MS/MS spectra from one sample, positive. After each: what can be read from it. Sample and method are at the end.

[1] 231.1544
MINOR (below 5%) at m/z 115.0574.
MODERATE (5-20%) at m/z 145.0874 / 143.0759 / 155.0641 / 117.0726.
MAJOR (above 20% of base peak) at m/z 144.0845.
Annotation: Tentative formulas, best first: C11H23N2OS+, score 0.48. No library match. Retention time: 4.5 min.

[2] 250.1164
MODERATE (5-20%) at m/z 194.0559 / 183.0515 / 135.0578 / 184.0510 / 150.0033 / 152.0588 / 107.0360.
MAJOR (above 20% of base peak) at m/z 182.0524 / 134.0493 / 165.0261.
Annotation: Mass differences fit C4H8 to 194.0559, C5H8 to 182.0524. No formula scored well. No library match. Retention time: 4.6 min.

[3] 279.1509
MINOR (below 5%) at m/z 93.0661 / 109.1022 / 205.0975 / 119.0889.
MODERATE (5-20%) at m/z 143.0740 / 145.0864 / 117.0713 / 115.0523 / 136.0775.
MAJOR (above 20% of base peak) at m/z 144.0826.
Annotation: [M+H]+ of C18H18N2O; best candidate, uncertain: N-[2-(1H-indol-3-yl)ethyl]-2-phenylacetamide, O=C(Cc1ccccc1)NCCc1c[nH]c2ccccc12. A better scan would help confirm this. Estimated probability 0.58. Retention time: 5.2 min.
Structure candidates for C18H18N2O [M+H]+, most likely first: 58% N-[2-(1H-indol-3-yl)ethyl]-2-phenylacetamide, O=C(Cc1ccccc1)NCCc1c[nH]c2ccccc12; 42% other

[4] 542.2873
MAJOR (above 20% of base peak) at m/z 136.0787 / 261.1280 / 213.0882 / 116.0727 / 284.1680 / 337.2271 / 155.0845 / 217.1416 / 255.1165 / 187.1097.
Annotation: No formula scored well. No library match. Retention time: 4.7 min.

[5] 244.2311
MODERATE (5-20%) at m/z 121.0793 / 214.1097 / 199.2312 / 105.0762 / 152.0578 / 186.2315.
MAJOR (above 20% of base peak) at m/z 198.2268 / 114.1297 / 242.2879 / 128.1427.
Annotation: Mass differences fit CH2O2 to 198.2268. By mass alone: 114.1297 C7H16N+. No formula scored well. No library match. Retention time: 4.4 min.

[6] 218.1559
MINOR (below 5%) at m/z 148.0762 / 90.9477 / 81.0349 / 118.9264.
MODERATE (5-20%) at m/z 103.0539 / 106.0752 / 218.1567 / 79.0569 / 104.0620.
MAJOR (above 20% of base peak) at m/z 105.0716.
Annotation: Best ion formula, uncertain: C14H20NO+. Estimated probability 0.79. Retention time: 5.2 min.

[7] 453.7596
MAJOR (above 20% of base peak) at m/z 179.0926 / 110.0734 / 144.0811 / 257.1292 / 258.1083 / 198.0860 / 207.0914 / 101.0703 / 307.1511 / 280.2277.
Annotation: By mass alone: 101.0703 C4H9N2O+. No formula scored well. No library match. Retention time: 5.0 min.

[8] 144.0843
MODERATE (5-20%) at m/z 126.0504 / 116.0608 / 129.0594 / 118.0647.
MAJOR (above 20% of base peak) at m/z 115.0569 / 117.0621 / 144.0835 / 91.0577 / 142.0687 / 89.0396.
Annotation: Tentative formulas, best first: C7H14NS+, score 0.87. Top candidate: [M+H]+ of C7H13NS. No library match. Retention time: 4.5 min.

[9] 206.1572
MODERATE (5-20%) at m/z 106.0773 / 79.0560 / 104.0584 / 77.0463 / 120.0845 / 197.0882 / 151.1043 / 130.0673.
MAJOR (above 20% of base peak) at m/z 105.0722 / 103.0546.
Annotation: By mass alone: 79.0560 C6H7+. Tentative formulas, best first: C10H24NOS+, score 0.43. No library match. Retention time: 4.7 min.

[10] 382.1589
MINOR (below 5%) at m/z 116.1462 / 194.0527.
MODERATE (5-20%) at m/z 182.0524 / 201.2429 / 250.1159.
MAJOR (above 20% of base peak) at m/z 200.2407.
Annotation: Mass differences fit C5H8O4 to 250.1159. Best ion formula, uncertain: C16H24N5O4S+. A better scan would help confirm this. Some main peaks are unassigned, so the spectrum may be mixed. Retention time: 4.7 min.

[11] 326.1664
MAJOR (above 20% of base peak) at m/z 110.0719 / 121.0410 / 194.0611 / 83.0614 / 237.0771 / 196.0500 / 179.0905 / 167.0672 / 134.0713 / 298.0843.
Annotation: By mass alone: 83.0614 C4H7N2+. No formula scored well. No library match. Retention time: 5.1 min.

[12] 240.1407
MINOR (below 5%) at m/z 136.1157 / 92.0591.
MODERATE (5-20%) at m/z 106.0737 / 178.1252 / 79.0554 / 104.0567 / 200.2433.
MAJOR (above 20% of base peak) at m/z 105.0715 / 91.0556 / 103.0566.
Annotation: Composition C16H18NO+; not identified further. A better scan would help confirm this. Estimated probability 0.96. Retention time: 5.1 min.

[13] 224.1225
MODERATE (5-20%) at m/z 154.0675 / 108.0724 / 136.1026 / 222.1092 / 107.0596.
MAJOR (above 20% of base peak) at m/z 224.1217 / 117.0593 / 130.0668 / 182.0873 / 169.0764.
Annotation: Tentative formulas, best first: C11H18N3S+, score 0.30. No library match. Retention time: 4.5 min.

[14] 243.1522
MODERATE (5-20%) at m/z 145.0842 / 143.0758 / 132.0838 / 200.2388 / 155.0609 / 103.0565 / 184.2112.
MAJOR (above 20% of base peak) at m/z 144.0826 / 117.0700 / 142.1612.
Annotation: Ion C15H19N2O+, likely [M+H]+ of C15H18N2O; structure open. A better scan would help confirm this. Estimated probability 0.72. Retention time: 4.7 min.

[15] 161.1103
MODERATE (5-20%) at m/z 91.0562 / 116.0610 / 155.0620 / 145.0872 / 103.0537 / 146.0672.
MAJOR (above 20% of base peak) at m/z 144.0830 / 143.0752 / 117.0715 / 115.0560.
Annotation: Mass differences fit NH3 to 144.0830. Tentative formulas, best first: C7H17N2S+, score 0.65. Top candidate: [M+H]+ of C7H16N2S. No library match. Retention time: 4.9 min.

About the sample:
Source given for the study: environmental samples
Instrument: maXis
Preparation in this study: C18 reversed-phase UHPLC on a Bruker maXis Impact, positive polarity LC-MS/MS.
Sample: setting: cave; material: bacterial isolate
Study: Cave Bacteria Metabolic Profiling
Tags: Cave Bacteria
